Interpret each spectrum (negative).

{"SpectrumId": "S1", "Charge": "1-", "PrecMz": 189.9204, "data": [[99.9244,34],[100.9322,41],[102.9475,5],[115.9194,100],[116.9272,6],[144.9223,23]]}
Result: Reads as inorganic or metal-containing ion. It comes off at 3.3 min. Energy setting: 21.5.

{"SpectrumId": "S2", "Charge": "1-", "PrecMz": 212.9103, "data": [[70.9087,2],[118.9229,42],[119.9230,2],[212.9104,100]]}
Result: Reads as inorganic or metal-containing ion. It comes off at 3.3 min. Energy setting: 21.5.

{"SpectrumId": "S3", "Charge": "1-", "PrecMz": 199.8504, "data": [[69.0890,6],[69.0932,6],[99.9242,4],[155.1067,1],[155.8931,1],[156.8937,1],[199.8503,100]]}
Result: Reads as inorganic or metal-containing ion. A better scan would help confirm this. It comes off at 3.3 min. Energy setting: 21.5.

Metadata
Sample origin: Solanum lycopersicum
Acquired on: Thermo Q Exactive Plus Orbitrap
Sample: treatment: control (no waterlogging); material: roots; strain: Moneymaker; method: C30 reversed phase, negative mode; extract: isopropanol/chloroform/methanol lipid extraction
Data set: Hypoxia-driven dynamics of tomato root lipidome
